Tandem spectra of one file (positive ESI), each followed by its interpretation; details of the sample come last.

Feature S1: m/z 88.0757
60.0810,85(C3H10N+ (CO lost))  70.0651,210(C4H8N+ (H2O lost))  71.0491,61(C4H7O+ (NH3 lost))  71.0856,43  72.0484,32  83.9894,35  88.0757,999(C4H10NO+ precursor)
Assignment: C4H10NO+; most likely C4H9NO as [M+H]+. No structure assigned. Confidence 0.89. The spectrum may be mixed. Retention 4.4 min. CE 57.

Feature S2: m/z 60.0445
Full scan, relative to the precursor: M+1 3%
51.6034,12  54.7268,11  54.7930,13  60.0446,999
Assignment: Ion formula C2H6NO+; adduct and structure open. Possibly formed in the source. Retention 4.4 min. CE 57.

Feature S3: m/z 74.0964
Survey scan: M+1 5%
57.0701,10(C4H9+ (NH3 lost))  58.0654,11(C3H8N+ (CH4 lost))  59.0732,8  74.0965,999(C4H12N+ precursor)
Assignment: Ion formula C4H12N+; adduct and structure open. Possibly formed in the source. Confidence 1.00. Retention 4.4 min. CE 57.

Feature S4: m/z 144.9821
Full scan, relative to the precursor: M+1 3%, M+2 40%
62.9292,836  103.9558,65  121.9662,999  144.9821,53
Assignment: Reads as inorganic or metal-containing ion. Confidence 0.80. Retention 4.4 min. CE 57.

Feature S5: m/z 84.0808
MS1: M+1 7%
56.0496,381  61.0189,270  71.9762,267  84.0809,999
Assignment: C5H10N+; most likely C5H9N as [M+H]+. No structure assigned. Retention 4.4 min. CE 57.

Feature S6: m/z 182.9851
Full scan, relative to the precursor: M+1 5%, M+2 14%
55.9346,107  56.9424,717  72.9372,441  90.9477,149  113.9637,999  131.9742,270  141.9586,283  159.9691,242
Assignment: Reads as inorganic or metal-containing ion. Confidence 0.80. Retention 4.4 min. CE 57.

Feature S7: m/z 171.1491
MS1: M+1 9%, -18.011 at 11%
55.0543,278(C4H7+)  71.9292,71  72.0444,995(C3H6NO+ (C6H13N lost))  72.9371,260  83.0856,208(C6H11+ (C3H8N2O lost))  88.9080,413  88.9321,76  89.0709,643(C3H9N2O+ (C6H10 lost))  90.9476,92  106.9422,74  129.0065,55  129.9343,83  129.9588,80  147.9451,299  147.9686,99  150.1327,66  171.1495,999(C9H19N2O+ precursor)
Assignment: C9H19N2O+; most likely C9H18N2O as [M+H]+. No structure assigned. This scan alone may not settle the call. Confidence 0.85. Retention 4.4 min. CE 57.
Chance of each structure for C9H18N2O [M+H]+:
  3-Cyclohexyl-1,1-dimethylurea, CN(C)C(=O)NC1CCCCC1: 0.26
  something else: 0.74

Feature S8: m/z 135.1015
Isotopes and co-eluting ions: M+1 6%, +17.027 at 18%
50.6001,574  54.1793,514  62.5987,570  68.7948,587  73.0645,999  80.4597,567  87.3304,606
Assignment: Ion formula C6H15O3+; adduct and structure open. This scan alone may not settle the call. Much of the strong signal is not assigned to this ion. Retention 4.4 min. CE 57.

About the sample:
Mass spectrometer: Thermo Q Exactive HF hybrid Orbitrap
Study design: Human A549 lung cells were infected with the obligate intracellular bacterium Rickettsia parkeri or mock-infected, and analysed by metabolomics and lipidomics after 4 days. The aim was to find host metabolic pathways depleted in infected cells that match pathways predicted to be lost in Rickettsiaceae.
Run type: blank
Project: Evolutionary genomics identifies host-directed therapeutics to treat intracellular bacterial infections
